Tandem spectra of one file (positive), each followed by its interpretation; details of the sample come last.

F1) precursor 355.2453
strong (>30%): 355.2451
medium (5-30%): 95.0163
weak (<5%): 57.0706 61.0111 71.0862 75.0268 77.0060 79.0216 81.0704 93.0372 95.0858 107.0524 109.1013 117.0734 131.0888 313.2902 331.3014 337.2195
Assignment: Fragments with one fitting formula: 109.1013 C8H13+, 95.0858 C7H11+, 81.0704 C6H9+. No confident formula. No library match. tR 141 s.

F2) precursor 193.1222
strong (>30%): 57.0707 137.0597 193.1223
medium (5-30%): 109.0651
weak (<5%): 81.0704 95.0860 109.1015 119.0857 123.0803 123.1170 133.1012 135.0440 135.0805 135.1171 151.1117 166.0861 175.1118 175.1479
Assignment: C12H17O2+; most likely C12H16O2 as [M+H]+. No structure assigned. tR 143 s.
Peak assignments: 193.1223 precursor | 175.1118 C12H15O+ loss of H2O | 151.1117 C10H15O+ loss of C2H2O | 137.0597 C8H9O2+ loss of C4H8 | 135.1171 C10H15+ loss of C2H2O2 | 135.0805 C9H11O+ loss of C3H6O | 135.0440 C8H7O2+ loss of C4H10 | 133.1012 C10H13+ loss of C2H4O2 | 123.1170 C9H15+ loss of C3H2O2 | 123.0803 C8H11O+ loss of C4H6O | 119.0857 C9H11+ loss of C3H6O2 | 109.1015 C8H13+ loss of C4H4O2 | 109.0651 C7H9O+ loss of C5H8O | 95.0860 C7H11+ loss of C5H6O2 | 81.0704 C6H9+ | 57.0707 C4H9+

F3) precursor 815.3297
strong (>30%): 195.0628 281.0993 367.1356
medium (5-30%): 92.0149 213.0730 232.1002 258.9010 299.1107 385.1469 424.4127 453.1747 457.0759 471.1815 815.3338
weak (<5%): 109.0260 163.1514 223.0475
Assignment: Likely CC(O)CC(=O)OC(C)CC(=O)OC(C)CC(=O)OC(C)CC(=O)OC(C)CC(=O)OC(C)CC(=O)OC(C)CC(=O)OC(C)CC(=O)OC(C)CC(=O)O (C36H56O19, [M+Na]+). Class: Carboxylic acids and derivatives. tR 144 s.
Peak assignments: 815.3338 precursor | 453.1747 C20H30NaO10+ | 385.1469 C16H26NaO9+ | 299.1107 C12H20NaO7+ | 281.0993 C12H18NaO6+ | 213.0730 C8H14NaO5+ | 195.0628 C8H12NaO4+ | 109.0260 C4H6NaO2+
Candidates for C36H56O19 [M+Na]+, with the chance of each: 0.76 CC(O)CC(=O)OC(C)CC(=O)OC(C)CC(=O)OC(C)CC(=O)OC(C)CC(=O)OC(C)CC(=O)OC(C)CC(=O)OC(C)CC(=O)OC(C)CC(=O)O | 0.24 not listed

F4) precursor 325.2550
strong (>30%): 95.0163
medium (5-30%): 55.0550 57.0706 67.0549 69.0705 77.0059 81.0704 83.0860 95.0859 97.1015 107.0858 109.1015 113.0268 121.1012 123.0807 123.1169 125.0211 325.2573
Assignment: Best ion formula, uncertain: C20H37OS+. This ion alone may not settle the call. tR 145 s.

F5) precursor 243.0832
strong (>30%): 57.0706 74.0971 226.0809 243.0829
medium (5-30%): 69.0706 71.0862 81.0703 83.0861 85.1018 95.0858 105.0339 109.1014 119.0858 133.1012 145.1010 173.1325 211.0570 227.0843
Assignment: Mass differences fit CH4O to 211.0570. Fragments with one fitting formula: 119.0858 C9H11+, 85.1018 C6H13+, 83.0861 C6H11+, 81.0703 C6H9+. No confident formula. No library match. tR 145 s.

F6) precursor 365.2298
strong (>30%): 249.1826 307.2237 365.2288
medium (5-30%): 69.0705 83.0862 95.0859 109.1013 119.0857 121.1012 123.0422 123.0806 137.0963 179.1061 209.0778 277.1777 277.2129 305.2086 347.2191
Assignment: Mass differences fit C2H4O2 to 305.2086. Fragments with one fitting formula: 137.0963 C9H13O+, 123.0806 C8H11O+, 121.1012 C9H13+, 119.0857 C9H11+, 109.1013 C8H13+, 95.0859 C7H11+, 83.0862 C6H11+, 69.0705 C5H9+. No confident formula. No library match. tR 146 s.

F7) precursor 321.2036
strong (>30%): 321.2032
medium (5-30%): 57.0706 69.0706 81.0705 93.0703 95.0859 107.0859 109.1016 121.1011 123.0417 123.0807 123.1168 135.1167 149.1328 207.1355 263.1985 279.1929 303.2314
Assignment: Best ion formula, uncertain: C17H30NaO4+. tR 147 s.
Peak assignments: 321.2032 precursor | 279.1929 C15H28NaO3+ loss of C2H2O | 263.1985 C15H28NaO2+ loss of C2H2O2 | 207.1355 C11H20NaO2+ | 149.1328 C11H17+ | 135.1167 C10H15+ | 123.1168 C9H15+ | 123.0807 C8H11O+ | 123.0417 C5H8NaO2+ | 121.1011 C9H13+ | 109.1016 C8H13+ | 107.0859 C8H11+ | 95.0859 C7H11+ | 93.0703 C7H9+ | 81.0705 C6H9+ | 69.0706 C5H9+ | 57.0706 C4H9+

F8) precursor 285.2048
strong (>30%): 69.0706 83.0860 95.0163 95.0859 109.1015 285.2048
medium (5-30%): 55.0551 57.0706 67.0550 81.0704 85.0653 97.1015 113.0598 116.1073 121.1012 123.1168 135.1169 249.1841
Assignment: Mass differences fit 2 H2O to 249.1841. Fragments with one fitting formula: 135.1169 C10H15+, 123.1168 C9H15+, 121.1012 C9H13+, 113.0598 C6H9O2+, 109.1015 C8H13+, 97.1015 C7H13+, 95.0859 C7H11+, 85.0653 C5H9O+, 83.0860 C6H11+, 81.0704 C6H9+. No confident formula. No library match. tR 147 s.

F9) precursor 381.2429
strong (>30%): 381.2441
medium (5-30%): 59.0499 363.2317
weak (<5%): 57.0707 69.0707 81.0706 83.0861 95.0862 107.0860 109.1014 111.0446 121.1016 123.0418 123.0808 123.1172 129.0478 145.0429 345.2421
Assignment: Fragments with one fitting formula: 123.1172 C9H15+, 123.0808 C8H11O+, 121.1016 C9H13+, 111.0446 C6H7O2+, 109.1014 C8H13+, 107.0860 C8H11+, 95.0862 C7H11+, 83.0861 C6H11+. No confident formula. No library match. tR 149 s.

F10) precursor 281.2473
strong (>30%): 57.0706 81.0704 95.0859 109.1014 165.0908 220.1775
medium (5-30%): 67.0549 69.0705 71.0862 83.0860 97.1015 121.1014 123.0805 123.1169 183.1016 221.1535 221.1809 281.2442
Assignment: Best ion formula, uncertain: C18H33O2+. This ion alone may not settle the call. tR 150 s.
Peak assignments: 123.1169 C9H15+ | 123.0805 C8H11O+ | 121.1014 C9H13+ | 109.1014 C8H13+ | 97.1015 C7H13+ | 95.0859 C7H11+ | 83.0860 C6H11+ | 81.0704 C6H9+ | 71.0862 C5H11+ | 69.0705 C5H9+ | 67.0549 C5H7+ | 57.0706 C4H9+

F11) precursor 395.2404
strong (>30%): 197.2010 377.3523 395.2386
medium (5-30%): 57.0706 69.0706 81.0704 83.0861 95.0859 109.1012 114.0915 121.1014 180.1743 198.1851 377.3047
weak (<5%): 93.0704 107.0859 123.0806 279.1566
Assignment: Fragments with one fitting formula: 123.0806 C8H11O+, 121.1014 C9H13+, 114.0915 C6H12NO+, 109.1012 C8H13+, 107.0859 C8H11+, 95.0859 C7H11+, 93.0704 C7H9+, 83.0861 C6H11+, 81.0704 C6H9+. No confident formula. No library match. tR 150 s.

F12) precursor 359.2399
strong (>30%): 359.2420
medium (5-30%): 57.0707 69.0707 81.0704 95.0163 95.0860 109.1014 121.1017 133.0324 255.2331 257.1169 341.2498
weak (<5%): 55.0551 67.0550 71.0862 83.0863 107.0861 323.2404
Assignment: Fragments with one fitting formula: 121.1017 C9H13+, 109.1014 C8H13+, 107.0861 C8H11+, 95.0860 C7H11+, 81.0704 C6H9+. No confident formula. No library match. tR 150 s.

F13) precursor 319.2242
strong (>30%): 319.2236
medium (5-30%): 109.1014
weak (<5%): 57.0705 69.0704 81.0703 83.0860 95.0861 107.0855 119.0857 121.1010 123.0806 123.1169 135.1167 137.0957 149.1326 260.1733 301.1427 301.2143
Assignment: Mass differences fit H2O to 301.2143. Fragments with one fitting formula: 149.1326 C11H17+, 135.1167 C10H15+, 123.1169 C9H15+, 123.0806 C8H11O+, 119.0857 C9H11+, 109.1014 C8H13+, 107.0855 C8H11+, 95.0861 C7H11+, 83.0860 C6H11+, 81.0703 C6H9+, 69.0704 C5H9+. No confident formula. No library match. tR 151 s.

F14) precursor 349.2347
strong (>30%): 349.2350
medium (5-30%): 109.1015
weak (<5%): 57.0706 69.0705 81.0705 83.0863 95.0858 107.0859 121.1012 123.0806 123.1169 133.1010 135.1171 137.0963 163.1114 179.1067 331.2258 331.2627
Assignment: Mass differences fit H2O to 331.2258. Fragments with one fitting formula: 137.0963 C9H13O+, 135.1171 C10H15+, 133.1010 C10H13+, 123.1169 C9H15+, 123.0806 C8H11O+, 121.1012 C9H13+, 109.1015 C8H13+, 107.0859 C8H11+, 95.0858 C7H11+, 81.0705 C6H9+. Ranked ion formulas (unconfirmed): C19H34NaO4+ (score 0.31, explains 77%). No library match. tR 151 s.

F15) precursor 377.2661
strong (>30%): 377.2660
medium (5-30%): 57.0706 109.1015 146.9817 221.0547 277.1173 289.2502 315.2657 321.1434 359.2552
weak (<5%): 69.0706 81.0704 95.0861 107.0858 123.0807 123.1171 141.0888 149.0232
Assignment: C21H38NaO4+; most likely C21H38O4 as [M+Na]+. No structure assigned. tR 154 s.

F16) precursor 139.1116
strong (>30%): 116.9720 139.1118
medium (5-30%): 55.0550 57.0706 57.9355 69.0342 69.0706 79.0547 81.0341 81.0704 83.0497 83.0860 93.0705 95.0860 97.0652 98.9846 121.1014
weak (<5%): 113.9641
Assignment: C9H15O+; most likely C9H14O as [M+H]+. No structure assigned. tR 154 s.
Peak assignments: 139.1118 precursor | 121.1014 C9H13+ loss of H2O | 97.0652 C6H9O+ loss of C3H6 | 95.0860 C7H11+ loss of C2H4O | 93.0705 C7H9+ loss of C2H6O | 83.0860 C6H11+ loss of C3H4O | 83.0497 C5H7O+ loss of C4H8 | 81.0704 C6H9+ loss of C3H6O | 81.0341 C5H5O+ loss of C4H10 | 79.0547 C6H7+ loss of C3H8O | 69.0706 C5H9+ loss of C4H6O | 69.0342 C4H5O+ loss of C5H10 | 57.0706 C4H9+ loss of C5H6O | 55.0550 C4H7+ loss of C5H8O
Candidates for C9H14O [M+H]+, with the chance of each: 0.09 2-pentylfuran, CCCCCc1ccco1 | 0.07 7-methyloct-6-en-1-yn-3-ol, C#CC(O)CCC=C(C)C | 0.04 4-propan-2-ylcyclohexa-1,5-dien-1-ol, CC(C)C1C=CC(O)=CC1 | 0.80 not listed

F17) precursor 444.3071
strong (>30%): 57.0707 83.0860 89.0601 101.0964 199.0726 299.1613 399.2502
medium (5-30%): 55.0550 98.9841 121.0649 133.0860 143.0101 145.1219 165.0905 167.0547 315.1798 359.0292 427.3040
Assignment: Best ion formula, uncertain: C20H47NO7P+. tR 155 s.
Peak assignments: 199.0726 C6H16O5P+ | 165.0905 C10H13O2+ | 145.1219 C8H17O2+ | 143.0101 C2H8O5P+ | 133.0860 C6H13O3+ | 121.0649 C8H9O+ | 101.0964 C6H13O+ | 98.9841 H4O4P+ | 89.0601 C4H9O2+ | 83.0860 C6H11+ | 57.0707 C4H9+ | 55.0550 C4H7+

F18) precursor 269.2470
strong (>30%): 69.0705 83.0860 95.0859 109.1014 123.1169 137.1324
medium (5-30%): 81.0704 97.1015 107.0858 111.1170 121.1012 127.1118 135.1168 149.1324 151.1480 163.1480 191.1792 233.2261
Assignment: C17H33O2+; most likely C17H32O2 as [M+H]+. No structure assigned. tR 156 s.
Peak assignments: 233.2261 C17H29+ loss of 2 H2O | 191.1792 C14H23+ loss of C3H10O2 | 151.1480 C11H19+ | 137.1324 C10H17+ | 135.1168 C10H15+ | 127.1118 C8H15O+ | 123.1169 C9H15+ | 121.1012 C9H13+ | 111.1170 C8H15+ | 109.1014 C8H13+ | 107.0858 C8H11+ | 97.1015 C7H13+ | 95.0859 C7H11+ | 83.0860 C6H11+ | 81.0704 C6H9+ | 69.0705 C5H9+
Candidates for C17H32O2 [M+H]+, with the chance of each: 0.16 CC(O)CC1C(C)(O)CCC2C(C)(C)CCCC21C | 0.84 not listed

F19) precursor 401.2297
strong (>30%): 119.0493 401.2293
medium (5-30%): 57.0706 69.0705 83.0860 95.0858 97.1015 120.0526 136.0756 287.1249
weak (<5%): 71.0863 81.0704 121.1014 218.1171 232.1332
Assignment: Fragments with one fitting formula: 136.0756 C8H10NO+, 97.1015 C7H13+, 95.0858 C7H11+, 83.0860 C6H11+, 69.0705 C5H9+. No confident formula. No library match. tR 158 s.

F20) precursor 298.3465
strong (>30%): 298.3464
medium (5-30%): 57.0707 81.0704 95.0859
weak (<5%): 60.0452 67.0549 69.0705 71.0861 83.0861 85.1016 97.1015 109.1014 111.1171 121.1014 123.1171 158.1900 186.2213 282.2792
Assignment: Composition C20H44N+; not identified further. tR 158 s.

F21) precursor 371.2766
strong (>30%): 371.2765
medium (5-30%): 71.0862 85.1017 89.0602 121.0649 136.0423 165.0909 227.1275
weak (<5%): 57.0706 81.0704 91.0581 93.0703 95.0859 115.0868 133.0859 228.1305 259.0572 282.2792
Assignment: Composition C19H40NaO5+; not identified further. Class: Organooxygen compounds. This ion alone may not settle the call. tR 158 s.
Peak assignments: 371.2765 precursor | 121.0649 C8H9O+ | 95.0859 C7H11+ | 93.0703 C7H9+ | 85.1017 C6H13+ | 81.0704 C6H9+ | 71.0862 C5H11+ | 57.0706 C4H9+

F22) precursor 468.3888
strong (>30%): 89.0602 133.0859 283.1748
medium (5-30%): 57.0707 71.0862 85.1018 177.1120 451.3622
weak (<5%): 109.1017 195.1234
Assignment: Tentatively Hexaethylene glycol monododecyl ether, CCCCCCCCCCCCOCCOCCOCCOCCOCCOCCO or a related isomer (C24H50O7, [M+NH4]+). Class: Organooxygen compounds. tR 159 s.
Peak assignments: 195.1234 C8H19O5+ | 109.1017 C8H13+ | 85.1018 C6H13+ | 71.0862 C5H11+ | 57.0707 C4H9+
Candidates for C24H50O7 [M+NH4]+, with the chance of each: 0.56 Hexaethylene glycol monododecyl ether, CCCCCCCCCCCCOCCOCCOCCOCCOCCOCCO | 0.44 not listed

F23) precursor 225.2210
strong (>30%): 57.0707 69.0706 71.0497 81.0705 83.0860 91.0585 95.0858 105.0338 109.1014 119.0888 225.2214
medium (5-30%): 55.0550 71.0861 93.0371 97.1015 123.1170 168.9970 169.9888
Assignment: Composition C15H29O+; not identified further. tR 159 s.
Peak assignments: 225.2214 precursor | 123.1170 C9H15+ | 109.1014 C8H13+ | 97.1015 C7H13+ | 95.0858 C7H11+ | 83.0860 C6H11+ | 81.0705 C6H9+ | 71.0861 C5H11+ | 71.0497 C4H7O+ | 69.0706 C5H9+ | 57.0707 C4H9+ | 55.0550 C4H7+
Candidates for C15H28O [M+H]+, with the chance of each: 0.21 Cyclopentadecanone, O=C1CCCCCCCCCCCCCC1 | 0.79 not listed

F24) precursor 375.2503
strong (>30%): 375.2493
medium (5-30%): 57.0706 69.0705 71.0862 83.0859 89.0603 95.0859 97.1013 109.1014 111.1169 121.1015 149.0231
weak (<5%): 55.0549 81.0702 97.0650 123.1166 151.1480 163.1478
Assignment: Fragments with one fitting formula: 151.1480 C11H19+, 121.1015 C9H13+, 111.1169 C8H15+, 109.1014 C8H13+, 97.1013 C7H13+, 97.0650 C6H9O+, 95.0859 C7H11+, 89.0603 C4H9O2+, 83.0859 C6H11+, 81.0702 C6H9+. No confident formula. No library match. tR 160 s.

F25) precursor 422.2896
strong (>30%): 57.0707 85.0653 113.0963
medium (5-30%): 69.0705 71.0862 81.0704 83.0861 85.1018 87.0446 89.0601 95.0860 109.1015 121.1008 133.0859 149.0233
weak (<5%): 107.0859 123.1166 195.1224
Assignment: Best ion formula, uncertain: C24H40NO5+. tR 160 s.
Peak assignments: 195.1224 C8H19O5+ | 149.0233 C8H5O3+ | 123.1166 C9H15+ | 121.1008 C9H13+ | 113.0963 C7H13O+ | 109.1015 C8H13+ | 107.0859 C8H11+ | 95.0860 C7H11+ | 87.0446 C4H7O2+ | 85.1018 C6H13+ | 85.0653 C5H9O+ | 83.0861 C6H11+ | 81.0704 C6H9+ | 71.0862 C5H11+ | 69.0705 C5H9+ | 57.0707 C4H9+

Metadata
Source given for the study: Rattus norvegicus
Mass spectrometer: Q Exactive
Study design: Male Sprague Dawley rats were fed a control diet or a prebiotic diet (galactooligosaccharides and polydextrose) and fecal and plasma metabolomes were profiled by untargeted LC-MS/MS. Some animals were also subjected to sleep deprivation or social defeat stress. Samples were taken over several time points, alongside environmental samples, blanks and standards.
Sample: method: wash method
Dataset: ONR Primary - Stool and Plasma
MassIVE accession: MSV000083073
